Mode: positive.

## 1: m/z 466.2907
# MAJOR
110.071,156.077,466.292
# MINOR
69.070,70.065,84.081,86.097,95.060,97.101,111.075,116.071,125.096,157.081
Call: Assigned ions: 156.077 C6H10N3O2+, 110.071 C5H8N3+. Best ion formula, uncertain: C24H40N3O6+. Class: Carboxylic acids and derivatives. Estimated probability 0.64. Observed at 2.9 min.

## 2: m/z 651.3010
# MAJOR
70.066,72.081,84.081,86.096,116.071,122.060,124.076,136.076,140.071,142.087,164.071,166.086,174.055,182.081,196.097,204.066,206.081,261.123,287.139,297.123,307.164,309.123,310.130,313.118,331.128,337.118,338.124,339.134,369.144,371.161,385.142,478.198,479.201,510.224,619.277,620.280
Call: Mass differences fit CH4O to 619.277. Fragments: 337.118 C19H17N2O4+, 166.086 C9H12NO2+. Likely formula C34H42N4O9 ([M+H]+, ion C34H43N4O9+). Estimated probability 0.86. Observed at 2.9 min.

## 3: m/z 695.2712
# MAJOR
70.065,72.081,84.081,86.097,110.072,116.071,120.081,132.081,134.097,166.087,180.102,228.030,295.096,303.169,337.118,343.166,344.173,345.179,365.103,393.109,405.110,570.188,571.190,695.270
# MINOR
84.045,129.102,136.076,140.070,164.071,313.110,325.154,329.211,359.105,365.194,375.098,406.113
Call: Fragments with one fitting formula: 116.071 C5H10NO2+, 86.097 C5H12N+, 84.081 C5H10N+, 72.081 C4H10N+, 70.065 C4H8N+. Possible markers: 86.097 (leucine or isoleucine immonium), 84.081 (lysine or pipecolate immonium), 70.065 (proline immonium). Observed at 2.9 min.

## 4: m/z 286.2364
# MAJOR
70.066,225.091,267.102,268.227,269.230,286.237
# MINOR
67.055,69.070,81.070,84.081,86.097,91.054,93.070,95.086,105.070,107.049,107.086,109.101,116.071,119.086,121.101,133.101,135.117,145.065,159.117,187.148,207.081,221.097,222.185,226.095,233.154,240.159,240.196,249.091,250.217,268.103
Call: Mass differences fit H2O to 268.227, 2 H2O to 250.217, C2H6O to 240.196. Peaks explained: 268.227 C16H30NO2+, 107.049 C7H7O+, 70.066 C4H8N+. Best ion formula, uncertain: C16H32NO3+. Estimated probability 0.53. Observed at 2.9 min.

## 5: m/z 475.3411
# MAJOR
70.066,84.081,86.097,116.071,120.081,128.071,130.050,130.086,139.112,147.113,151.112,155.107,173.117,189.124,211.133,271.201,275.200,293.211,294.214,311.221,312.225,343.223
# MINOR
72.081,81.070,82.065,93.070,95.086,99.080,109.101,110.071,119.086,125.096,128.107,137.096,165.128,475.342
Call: Peaks explained: 311.221 C18H31O4+, 84.081 C5H10N+. Best ion formula, uncertain: C24H47N2O7+. Estimated probability 0.59. Observed at 2.9 min.

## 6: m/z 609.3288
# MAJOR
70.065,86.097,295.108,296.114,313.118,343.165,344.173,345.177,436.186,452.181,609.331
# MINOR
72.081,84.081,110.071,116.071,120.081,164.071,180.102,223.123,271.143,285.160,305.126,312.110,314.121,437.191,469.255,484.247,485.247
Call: Likely formula C33H44N4O7 ([M+H]+, ion C33H45N4O7+). Class: Tetrapyrroles and derivatives. This scan alone may not settle the call. Estimated probability 0.86. Observed at 2.9 min.

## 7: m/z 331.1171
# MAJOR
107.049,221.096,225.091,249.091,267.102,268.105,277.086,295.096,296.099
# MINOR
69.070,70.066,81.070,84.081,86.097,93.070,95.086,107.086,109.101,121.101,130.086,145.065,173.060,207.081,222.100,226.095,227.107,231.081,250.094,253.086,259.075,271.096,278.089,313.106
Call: Mass differences fit 2 H2O to 295.096, 3 H2O to 277.086, CH2O2 + H2O to 267.102. Fragments: 295.096 C18H15O4+, 277.086 C18H13O3+, 267.102 C17H15O3+, 249.091 C17H13O2+. Likely formula C18H18O6 ([M+H]+, ion C18H19O6+). Estimated probability 0.89. Observed at 2.9 min.
Structure candidates for C18H18O6 [M+H]+, most likely first: O=C(O)CCc1ccc(O)c(-c2cc(CCC(=O)O)ccc2O)c1 (0.26); O=C(O)CCc1ccc(Oc2cc(CCC(=O)O)ccc2O)cc1 (0.08); none of these (0.66)

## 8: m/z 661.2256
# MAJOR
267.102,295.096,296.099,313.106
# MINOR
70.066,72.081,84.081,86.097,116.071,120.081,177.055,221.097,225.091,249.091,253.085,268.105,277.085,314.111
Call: Best ion formula, uncertain: C36H37O12+. Estimated probability 0.66. Observed at 2.9 min.

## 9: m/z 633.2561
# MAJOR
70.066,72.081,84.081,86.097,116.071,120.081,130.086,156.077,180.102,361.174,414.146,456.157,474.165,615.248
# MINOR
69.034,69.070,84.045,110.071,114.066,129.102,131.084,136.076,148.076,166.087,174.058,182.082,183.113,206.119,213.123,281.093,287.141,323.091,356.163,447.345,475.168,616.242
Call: Mass differences fit H2O to 615.248. Likely formula C33H36N4O9 ([M+H]+, ion C33H37N4O9+). Estimated probability 0.79. Observed at 2.9 min.

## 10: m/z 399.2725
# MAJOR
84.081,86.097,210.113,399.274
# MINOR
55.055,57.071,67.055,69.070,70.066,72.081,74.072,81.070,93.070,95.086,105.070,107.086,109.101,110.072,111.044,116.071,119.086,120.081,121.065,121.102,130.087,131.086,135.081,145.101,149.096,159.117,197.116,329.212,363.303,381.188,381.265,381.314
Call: Fragments with one fitting formula: 116.071 C5H10NO2+, 86.097 C5H12N+, 84.081 C5H10N+, 72.081 C4H10N+, 70.066 C4H8N+. Possible markers: 86.097 (leucine or isoleucine immonium), 84.081 (lysine or pipecolate immonium), 70.066 (proline immonium). Candidate ion formulas, none certain: C18H35N6O4+ (score 0.10, explains 86%). Observed at 2.9 min.

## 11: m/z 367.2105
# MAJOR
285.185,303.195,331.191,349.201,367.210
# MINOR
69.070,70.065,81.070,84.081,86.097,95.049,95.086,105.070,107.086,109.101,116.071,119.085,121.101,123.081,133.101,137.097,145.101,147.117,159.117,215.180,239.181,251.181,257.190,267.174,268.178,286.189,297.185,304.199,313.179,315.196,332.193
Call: Mass differences fit H2O to 349.201, 2 H2O to 331.191, CH2O2 + H2O to 303.195. Fragments with one fitting formula: 95.086 C7H11+, 86.097 C5H12N+, 84.081 C5H10N+, 81.070 C6H9+, 70.065 C4H8N+. Possible markers: 84.081 (lysine or pipecolate immonium). Observed at 2.9 min.

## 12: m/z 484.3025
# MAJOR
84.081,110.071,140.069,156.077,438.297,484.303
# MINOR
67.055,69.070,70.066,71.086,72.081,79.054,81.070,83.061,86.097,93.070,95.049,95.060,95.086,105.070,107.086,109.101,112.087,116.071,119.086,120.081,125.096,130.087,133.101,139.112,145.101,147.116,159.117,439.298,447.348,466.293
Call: Mass differences fit CH2O2 to 438.297. Likely formula C24H41N3O7 ([M+H]+, ion C24H42N3O7+). Class: Carboxylic acids and derivatives. This scan alone may not settle the call. Estimated probability 0.77. Observed at 2.9 min.

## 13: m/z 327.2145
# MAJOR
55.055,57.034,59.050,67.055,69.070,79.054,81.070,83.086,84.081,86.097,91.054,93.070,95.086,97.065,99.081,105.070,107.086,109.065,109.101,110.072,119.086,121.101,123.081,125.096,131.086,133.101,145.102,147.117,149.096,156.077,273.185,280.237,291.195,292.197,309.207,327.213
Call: Mass differences fit 2 H2O to 291.195, 3 H2O to 273.185. Fragments with one fitting formula: 107.086 C8H11+, 95.086 C7H11+, 93.070 C7H9+, 84.081 C5H10N+, 81.070 C6H9+. Possible markers: 84.081 (lysine or pipecolate immonium). Observed at 2.9 min.

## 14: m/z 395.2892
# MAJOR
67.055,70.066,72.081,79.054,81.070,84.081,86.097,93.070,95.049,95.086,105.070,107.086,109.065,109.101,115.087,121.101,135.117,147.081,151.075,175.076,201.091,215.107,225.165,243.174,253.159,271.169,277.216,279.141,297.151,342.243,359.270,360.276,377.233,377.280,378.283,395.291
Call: Mass differences fit H2O to 377.280, 2 H2O to 359.270. Main product ions: 377.280 C22H37N2O3+, 359.270 C22H35N2O2+, 342.243 C22H32NO2+, 81.070 C6H9+, 72.081 C4H10N+, 70.066 C4H8N+. Likely formula C22H38N2O4 ([M+H]+, ion C22H39N2O4+). Estimated probability 0.88. Observed at 2.9 min.

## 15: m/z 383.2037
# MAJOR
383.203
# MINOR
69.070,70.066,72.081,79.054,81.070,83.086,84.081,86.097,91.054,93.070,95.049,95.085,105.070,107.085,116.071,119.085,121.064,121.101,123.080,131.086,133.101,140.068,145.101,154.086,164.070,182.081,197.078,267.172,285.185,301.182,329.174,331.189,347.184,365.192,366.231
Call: Mass differences fit H2O to 365.192, 2 H2O to 347.184, 3 H2O to 329.174. Fragments with one fitting formula: 116.071 C5H10NO2+, 86.097 C5H12N+, 84.081 C5H10N+, 81.070 C6H9+, 70.066 C4H8N+. Possible markers: 86.097 (leucine or isoleucine immonium), 84.081 (lysine or pipecolate immonium), 70.066 (proline immonium). Observed at 2.9 min.

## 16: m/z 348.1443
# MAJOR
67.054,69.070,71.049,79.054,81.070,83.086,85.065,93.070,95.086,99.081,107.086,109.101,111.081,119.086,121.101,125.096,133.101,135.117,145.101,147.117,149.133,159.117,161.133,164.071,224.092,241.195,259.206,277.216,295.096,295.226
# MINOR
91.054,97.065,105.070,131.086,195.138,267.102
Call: Fragment formulas: 295.096 C18H15O4+, 224.092 C11H14NO4+, 135.117 C10H15+, 95.086 C7H11+, 93.070 C7H9+, 81.070 C6H9+. Best ion formula, uncertain: C18H22NO6+. Estimated probability 0.78. Observed at 2.9 min.

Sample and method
Source: Mus musculus
MS platform: Q Exactive
Preparation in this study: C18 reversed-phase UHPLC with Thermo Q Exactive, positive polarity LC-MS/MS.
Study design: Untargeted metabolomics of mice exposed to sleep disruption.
Sample metadata: method: C18 reversed-phase UHPLC, positive mode, Q Exactive; strain: C57BL/6N; treatment: sleep disruption (group not specified)
Study: ONR MouseStudy
Repository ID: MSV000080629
